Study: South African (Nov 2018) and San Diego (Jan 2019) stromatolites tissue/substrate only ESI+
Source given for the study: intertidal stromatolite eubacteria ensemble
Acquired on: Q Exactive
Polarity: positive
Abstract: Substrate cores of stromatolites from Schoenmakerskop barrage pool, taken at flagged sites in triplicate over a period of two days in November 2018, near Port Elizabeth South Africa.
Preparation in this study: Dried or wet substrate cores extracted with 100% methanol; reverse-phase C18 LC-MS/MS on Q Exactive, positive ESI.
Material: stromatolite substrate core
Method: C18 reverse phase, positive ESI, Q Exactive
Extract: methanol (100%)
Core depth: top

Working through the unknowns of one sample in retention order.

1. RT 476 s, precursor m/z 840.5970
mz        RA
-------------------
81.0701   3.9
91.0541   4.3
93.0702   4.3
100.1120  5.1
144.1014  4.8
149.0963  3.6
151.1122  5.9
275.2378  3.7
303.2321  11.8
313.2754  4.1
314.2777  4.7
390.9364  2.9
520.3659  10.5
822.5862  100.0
Mass differences fit H2O to 822.5862. Low-mass fragments fit 151.1122 C10H15O+, 100.1120 C6H14N+. Formula: undetermined. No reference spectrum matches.

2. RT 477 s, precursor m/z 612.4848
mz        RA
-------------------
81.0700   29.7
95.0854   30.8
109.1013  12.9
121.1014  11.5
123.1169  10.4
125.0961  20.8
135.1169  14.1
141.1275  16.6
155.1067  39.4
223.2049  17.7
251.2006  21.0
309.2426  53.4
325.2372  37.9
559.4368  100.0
Tentative formulas, best first: C35H66NO7+ 0.56. Assuming C35H66NO7+: peaks explained: 559.4368 C35H59O5+, 325.2372 C19H33O4+, 309.2426 C19H33O3+, 251.2006 C16H27O2+, 223.2049 C15H27O+, 155.1067 C9H15O2+, 141.1275 C9H17O+, 135.1169 C10H15+, 125.0961 C8H13O+, 123.1169 C9H15+, 121.1014 C9H13+, 109.1013 C8H13+, 95.0854 C7H11+, 81.0700 C6H9+. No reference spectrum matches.

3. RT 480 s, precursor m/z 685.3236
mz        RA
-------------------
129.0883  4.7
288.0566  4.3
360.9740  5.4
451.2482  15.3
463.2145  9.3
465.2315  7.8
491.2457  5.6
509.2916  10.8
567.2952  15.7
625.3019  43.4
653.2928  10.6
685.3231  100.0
Mass differences fit C2H4O2 to 625.3019, C6H8O6 to 509.2916. Formula: undetermined. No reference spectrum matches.

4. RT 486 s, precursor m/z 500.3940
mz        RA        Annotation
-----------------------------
81.0699   12.2      C6H9+
83.0858   10.1      C6H11+
95.0855   8.6       C7H11+
109.1012  52.7      C8H13+
119.0863  6.7       C9H11+
121.1014  10.8      C9H13+
135.1167  9.7       C10H15+
137.0961  7.0       C9H13O+
173.1172  23.5      C9H17O3+
229.1437  57.1      C12H21O4+
236.1498  12.4      C10H22NO5+
311.2581  56.9      C19H35O3+ (C9H19NO3 lost)
465.3579  100.0     C28H49O5+ (H2O + NH3 lost)
500.3966  15.5      C28H54NO6+ precursor
Ion C28H54NO6+, likely [M+NH4]+ of C28H50O6; structure open. Estimated probability 0.95.

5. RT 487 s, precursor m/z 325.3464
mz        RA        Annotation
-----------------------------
81.0702   5.3       C6H9+
83.0856   81.3      C6H11+
85.1012   25.4      C6H13+
95.0858   3.6
97.1012   100.0     C7H13+
111.1168  48.0      C8H15+
125.1325  17.8      C9H17+
139.1481  2.4
209.1414  2.0
Tentatively the lipid FOH 22:1 (C22H44O, [M+H]+). Estimated probability 0.53.

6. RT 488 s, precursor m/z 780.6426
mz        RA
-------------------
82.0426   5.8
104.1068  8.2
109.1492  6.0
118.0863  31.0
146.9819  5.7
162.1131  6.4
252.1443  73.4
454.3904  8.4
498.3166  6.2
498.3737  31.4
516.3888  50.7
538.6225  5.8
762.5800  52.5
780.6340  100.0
Low-mass fragments fit 162.1131 C7H16NO3+, 118.0863 C5H12NO2+, 104.1068 C5H14NO+. Formula: undetermined. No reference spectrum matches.

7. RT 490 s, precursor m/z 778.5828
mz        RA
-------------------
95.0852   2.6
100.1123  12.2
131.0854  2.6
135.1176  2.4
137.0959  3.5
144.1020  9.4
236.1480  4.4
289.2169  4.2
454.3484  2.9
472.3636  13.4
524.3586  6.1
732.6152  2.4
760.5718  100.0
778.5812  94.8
Mass differences fit H2O to 760.5718. Low-mass fragments fit 144.1020 C7H14NO2+, 100.1123 C6H14N+. Formula: undetermined. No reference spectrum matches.

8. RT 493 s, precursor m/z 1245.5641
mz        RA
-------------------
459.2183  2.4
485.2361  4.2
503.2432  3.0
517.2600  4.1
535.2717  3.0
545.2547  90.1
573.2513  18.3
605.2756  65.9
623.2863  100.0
Best ion formula, uncertain: C72H77N8O12+. Much of the strong signal is not assigned to this ion.

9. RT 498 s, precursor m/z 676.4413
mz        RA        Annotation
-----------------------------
81.0699   46.0      C6H9+
93.0698   41.3      C7H9+
95.0854   51.9      C7H11+
105.0697  37.0      C8H9+
107.0854  100.0     C8H11+
109.0283  36.4      C6H5O2+
109.1010  50.2      C8H13+
111.0439  35.3      C6H7O2+
121.1010  55.2      C9H13+
133.1009  36.9      C10H13+
135.1166  55.6      C10H15+
145.1009  43.5      C11H13+
187.1477  41.8      C14H19+
205.1585  55.7      C14H21O+
Best ion formula, uncertain: C38H62NO9+. Estimated probability 0.59.

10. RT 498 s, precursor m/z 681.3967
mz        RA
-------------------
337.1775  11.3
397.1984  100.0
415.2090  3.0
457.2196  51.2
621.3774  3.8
Tentative formulas, best first: C38H58NaO9+ 0.54. The first would be C38H58O9 as [M+Na]+. Assuming C38H58NaO9+: fragment formulas: 457.2196 C24H34NaO7+, 397.1984 C22H30NaO5+, 337.1775 C20H26NaO3+. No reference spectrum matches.

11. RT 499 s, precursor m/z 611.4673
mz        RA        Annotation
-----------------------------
81.0699   47.2      C6H9+
93.0697   30.2      C7H9+
95.0854   57.4      C7H11+
107.0853  21.8      C8H11+
109.1011  41.1      C8H13+
119.0853  21.4      C9H11+
121.1013  29.3      C9H13+
135.1166  22.6      C10H15+
159.1169  21.5      C12H15+
201.1645  29.5      C15H21+
267.2110  37.7      C20H27+
285.2213  34.2      C20H29O+
309.2425  100.0     C19H33O3+
611.4660  56.3      C39H63O5+ precursor
Ion C39H63O5+, likely [M+H]+ of C39H62O5; structure open. Estimated probability 0.82.

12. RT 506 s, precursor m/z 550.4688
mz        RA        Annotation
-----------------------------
81.0701   6.0       C6H9+
83.0856   66.8      C6H11+
85.1013   27.6      C6H13+
89.0599   4.6
97.1012   100.0     C7H13+
99.1166   5.5       C7H15+
111.1167  73.7      C8H15+
125.1324  37.0      C9H17+
139.1484  6.4       C10H19+
153.1639  5.5       C11H21+
183.9646  3.3
353.3778  14.1      C24H49O+ (C6H15NO6 lost)
492.1792  3.4
Ion C30H64NO7+, likely [M+NH4]+ of C30H60O7; structure open. Estimated probability 0.84.

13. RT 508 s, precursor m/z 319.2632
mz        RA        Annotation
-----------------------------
81.0701   23.7      C6H9+
93.0698   34.1      C7H9+
95.0854   35.3      C7H11+
105.0699  19.2      C8H9+
107.0854  20.9      C8H11+
119.0856  29.9      C9H11+
121.1011  54.6      C9H13+ (C12H22O2 lost)
133.1012  20.0      C10H13+ (C11H22O2 lost)
135.1167  20.5      C10H15+ (C11H20O2 lost)
147.1165  22.1      C11H15+ (C10H20O2 lost)
149.0963  19.4      C10H13O+ (C11H22O lost)
269.2260  27.2      C20H29+ (CH6O2 lost)
287.2376  32.5      C20H31O+ (CH4O lost)
319.2626  100.0     C21H35O2+ precursor
Tentatively the lipid FA 20:4 methyl ester (C21H34O2, [M+H]+). Estimated probability 0.55.

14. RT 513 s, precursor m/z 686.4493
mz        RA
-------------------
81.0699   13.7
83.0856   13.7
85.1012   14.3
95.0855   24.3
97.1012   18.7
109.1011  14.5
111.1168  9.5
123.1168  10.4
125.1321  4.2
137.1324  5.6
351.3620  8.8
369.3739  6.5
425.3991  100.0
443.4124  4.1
Low-mass fragments fit 137.1324 C10H17+, 123.1168 C9H15+, 111.1168 C8H15+, 109.1011 C8H13+, 97.1012 C7H13+, 95.0855 C7H11+, 85.1012 C6H13+, 83.0856 C6H11+, 81.0699 C6H9+. Tentative formulas, best first: C36H64NO11+ 0.16. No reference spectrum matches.

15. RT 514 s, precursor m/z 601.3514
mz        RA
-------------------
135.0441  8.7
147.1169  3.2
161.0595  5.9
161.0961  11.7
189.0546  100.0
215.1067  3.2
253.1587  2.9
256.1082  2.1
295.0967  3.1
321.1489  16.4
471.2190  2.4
Tentative formulas, best first: C38H49O6+ 0.65. The first would be C38H48O6 as [M+H]+. Assuming C38H49O6+: fragment formulas: 321.1489 C21H21O3+, 189.0546 C11H9O3+, 161.0961 C11H13O+, 161.0595 C10H9O2+, 135.0441 C8H7O2+. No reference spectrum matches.

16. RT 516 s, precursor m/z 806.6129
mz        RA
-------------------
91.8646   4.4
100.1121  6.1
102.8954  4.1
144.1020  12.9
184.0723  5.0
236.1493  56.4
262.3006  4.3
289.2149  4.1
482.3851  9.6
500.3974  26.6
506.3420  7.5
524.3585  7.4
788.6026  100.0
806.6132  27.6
Mass differences fit H2O to 788.6026. Low-mass fragments fit 144.1020 C7H14NO2+, 100.1121 C6H14N+. Formula: undetermined. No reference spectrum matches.

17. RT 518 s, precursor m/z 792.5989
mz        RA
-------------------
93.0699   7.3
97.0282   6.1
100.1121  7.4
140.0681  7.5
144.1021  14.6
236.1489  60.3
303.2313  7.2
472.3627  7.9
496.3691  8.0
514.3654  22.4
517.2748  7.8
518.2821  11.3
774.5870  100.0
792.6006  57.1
Mass differences fit H2O to 774.5870. Low-mass fragments fit 144.1021 C7H14NO2+, 100.1121 C6H14N+, 97.0282 C5H5O2+, 93.0699 C7H9+. Formula: undetermined. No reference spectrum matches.

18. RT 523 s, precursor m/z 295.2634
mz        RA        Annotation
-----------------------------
81.0700   88.5      C6H9+
83.0856   70.4      C6H11+
95.0855   82.2      C7H11+
97.1013   79.6      C7H13+ (C12H22O2 lost)
109.1013  54.9      C8H13+ (C11H22O2 lost)
111.1169  36.6      C8H15+ (C11H20O2 lost)
121.1010  41.5      C9H13+ (C10H22O2 lost)
133.1013  53.2      C10H13+ (C9H22O2 lost)
135.1168  33.4      C10H15+ (C9H20O2 lost)
147.1169  46.3      C11H15+ (C8H20O2 lost)
149.1325  36.3      C11H17+ (C8H18O2 lost)
161.1324  40.4      C12H17+ (C7H18O2 lost)
245.2265  100.0     C18H29+ (CH6O2 lost)
263.2370  71.4      C18H31O+ (CH4O lost)
Ion C19H35O2+, likely [M+H]+ of C19H34O2; structure open. Estimated probability 0.83.

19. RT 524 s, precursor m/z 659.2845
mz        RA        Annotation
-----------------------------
109.1007  1.7       C8H13+
428.8308  1.8
509.1930  9.2
510.2039  2.3
527.2039  10.1      C31H28N4NaO3+ (C6H12O3 lost)
541.2213  3.3
542.2278  5.5
548.8891  1.8
552.1097  1.8
585.2503  2.7       C36H33N4O4+ (CH7NaO2 lost)
627.2585  2.0       C36H36N4NaO5+ (CH4O lost)
628.2648  16.6      C36H37N4NaO5+•
629.2769  8.4
659.2837  100.0     C37H40N4NaO6+ precursor
Ion C37H40N4NaO6+, likely [M+Na]+ of C37H40N4O6; structure open. Estimated probability 0.71.
Structure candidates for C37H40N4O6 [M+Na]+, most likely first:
  C=CC1=C(C)C2=CC3=NC(=C(CC(=O)OC)C4=NC(=CC5=NC(=CC1=N2)C(C)=C5CC)C(C)=C4C(=O)OC)C(CCC(=O)OC)C3C: 0.19
  C=Cc1c2[nH]c(c1C)C=C1NC(=C3c4[nH]c(c(C)c4C(=O)C3C(=O)OC)C=c3[nH]c(c(C=O)c3CC)=C2)C(CCC(=O)OCC)C1C: 0.19
  something else: 0.62

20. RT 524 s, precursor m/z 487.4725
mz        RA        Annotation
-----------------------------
81.0701   86.4      C6H9+
83.0857   56.3      C6H11+
85.1014   8.1       C6H13+
95.0856   100.0     C7H11+
97.1012   70.5      C7H13+
109.1013  60.2      C8H13+
111.1169  36.5      C8H15+
121.1011  13.3      C9H13+
123.1167  33.1      C9H15+
125.1325  14.0      C9H17+
135.1171  12.3      C10H15+
137.1324  16.0      C10H17+
415.4285  28.5      C30H55+ (H8O4 lost)
433.4408  63.3      C30H57O+ (3 H2O lost)
[M+H]+ of C30H62O4; a weak lead is triacontane-1,3,27,29-tetrol, CC(O)CC(O)CCCCCCCCCCCCCCCCCCCCCCCC(O)CCO or something close to it. Class: Fatty Acyls. Estimated probability 0.51.
Structure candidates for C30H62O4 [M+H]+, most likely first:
  triacontane-1,3,27,29-tetrol, CC(O)CC(O)CCCCCCCCCCCCCCCCCCCCCCCC(O)CCO: 0.21
  something else: 0.79

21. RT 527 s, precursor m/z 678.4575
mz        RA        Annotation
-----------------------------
81.0701   34.5      C6H9+
93.0700   37.2      C7H9+
95.0856   36.8      C7H11+
105.0699  38.2      C8H9+
107.0856  100.0     C8H11+
109.0284  36.4      C6H5O2+
109.1013  61.3      C8H13+
121.1011  42.5      C9H13+
135.1167  44.2      C10H15+
145.1013  35.7      C11H13+
147.1167  34.1      C11H15+
149.1326  33.1      C11H17+
187.1481  37.9      C14H19+
205.1590  40.7      C14H21O+
Best ion formula, uncertain: C38H64NO9+. Estimated probability 0.59.
Structure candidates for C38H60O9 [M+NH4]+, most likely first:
  CC(=O)OC1CCC2(C)C3=C(CCC2C1(C)C)C1(C)CCC(C(C=CCC(C)C)C(=O)OC2OC(CO)C(O)C(O)C2O)C1(C)CC3: 0.14
  something else: 0.86

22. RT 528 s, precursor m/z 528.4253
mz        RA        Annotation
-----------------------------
81.0699   36.6      C6H9+
83.0855   8.8       C6H11+
85.0649   15.8      C5H9O+
95.0854   41.4      C7H11+
97.1012   7.4       C7H13+
109.1015  7.7       C8H13+
121.1010  16.2      C9H13+
123.1165  10.1      C9H15+
137.1325  7.0       C10H17+
147.1167  20.6      C11H15+
165.1276  7.6       C11H17O+
257.1745  60.3      C14H25O4+
311.2584  89.0      C19H35O3+
493.3880  100.0     C30H53O5+ (H2O + NH3 lost)
Best ion formula, uncertain: C30H58NO6+.

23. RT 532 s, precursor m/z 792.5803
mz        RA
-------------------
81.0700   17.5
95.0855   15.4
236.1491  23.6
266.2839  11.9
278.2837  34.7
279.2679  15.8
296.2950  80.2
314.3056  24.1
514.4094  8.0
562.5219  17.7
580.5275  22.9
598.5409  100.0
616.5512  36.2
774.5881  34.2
Low-mass fragments fit 95.0855 C7H11+, 81.0700 C6H9+. Formula: undetermined. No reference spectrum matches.

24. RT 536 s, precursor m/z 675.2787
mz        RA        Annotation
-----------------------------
159.8535  5.0
205.2577  5.4
292.2472  5.6
391.1667  5.8
463.7690  5.6
565.2812  8.7       C34H37N4O4+ (C3H3NaO3 lost)
573.2473  8.4
584.2407  25.6
587.2613  23.9      C34H36N4NaO4+ (C3H4O3 lost)
588.2708  14.8
601.2405  13.3      C34H34N4NaO5+ (C3H6O2 lost)
615.2601  11.6
643.2528  16.8      C36H36N4NaO6+ (CH4O lost)
675.2798  100.0     C37H40N4NaO7+ precursor
Ion C37H40N4NaO7+, likely [M+Na]+ of C37H40N4O7; structure open. Estimated probability 0.82.
Structure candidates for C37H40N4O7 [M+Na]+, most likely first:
  C=Cc1c(C)c2cc3nc(c(C(=O)C(=O)OC)c4[nH]c(cc5nc(cc1[nH]2)C(C)=C5CC)c(C)c4C(=O)OC)C(CCC(=O)OC)C3C: 0.30
  C=Cc1c(C)c2cc3nc(c4c5nc(cc6[nH]c(cc1[nH]2)c(C)c6CC)C(C)=C5C(=O)OC4(OC)C(=O)OC)C(CCC(=O)OC)C3C: 0.15
  something else: 0.55

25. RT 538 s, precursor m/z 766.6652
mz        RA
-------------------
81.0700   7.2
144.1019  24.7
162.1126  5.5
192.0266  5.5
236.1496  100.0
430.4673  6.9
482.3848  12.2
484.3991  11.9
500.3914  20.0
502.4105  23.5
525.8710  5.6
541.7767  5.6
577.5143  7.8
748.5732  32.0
Low-mass fragments fit 162.1126 C7H16NO3+, 144.1019 C7H14NO2+, 81.0700 C6H9+. Formula: undetermined. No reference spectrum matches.

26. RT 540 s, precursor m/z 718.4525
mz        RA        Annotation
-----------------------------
81.0700   35.4      C6H9+
93.0699   28.0      C7H9+
95.0855   27.9      C7H11+
105.0699  25.4      C8H9+
107.0855  100.0     C8H11+
109.1012  32.7      C8H13+
121.1011  35.2      C9H13+
131.0854  24.2      C10H11+
133.1011  25.0      C10H13+
135.1167  28.5      C10H15+
145.1011  39.1      C11H13+
187.1480  48.7      C14H19+
205.1586  81.2      C14H21O+
297.1847  37.1      C20H25O2+
Ion C40H64NO10+, likely [M+NH4]+ of C40H60O10; structure open. Estimated probability 0.85.

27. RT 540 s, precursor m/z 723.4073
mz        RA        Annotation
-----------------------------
81.0700   4.2       C6H9+
107.0856  4.5       C8H11+
135.1165  3.4
149.0575  6.3       C7H10NaO2+
218.1280  5.9
275.1618  3.3
337.1773  9.7       C20H26NaO3+
379.1880  20.2      C22H28NaO4+
397.1984  22.4      C22H30NaO5+
439.2090  100.0     C24H32NaO6+
457.2196  48.4      C24H34NaO7+
499.2301  37.4      C26H36NaO8+
663.3866  11.7      C38H56NaO8+ (C2H4O2 lost)
723.4074  14.7      C40H60NaO10+ precursor
Best ion formula, uncertain: C40H60NaO10+. Estimated probability 0.83.

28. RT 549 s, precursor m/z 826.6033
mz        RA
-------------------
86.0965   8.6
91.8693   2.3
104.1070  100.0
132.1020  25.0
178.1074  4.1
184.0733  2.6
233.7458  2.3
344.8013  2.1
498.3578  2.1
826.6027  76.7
Low-mass fragments fit 132.1020 C6H14NO2+, 104.1070 C5H14NO+, 86.0965 C5H12N+. Often a marker: 104.1070 (choline); isomers are possible. Formula: undetermined. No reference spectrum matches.

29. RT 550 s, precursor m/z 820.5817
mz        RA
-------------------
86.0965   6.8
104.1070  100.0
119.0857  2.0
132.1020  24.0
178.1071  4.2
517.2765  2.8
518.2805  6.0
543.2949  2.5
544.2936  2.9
Low-mass fragments fit 132.1020 C6H14NO2+, 104.1070 C5H14NO+, 86.0965 C5H12N+. Often a marker: 104.1070 (choline); isomers are possible. Formula: undetermined. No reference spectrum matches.
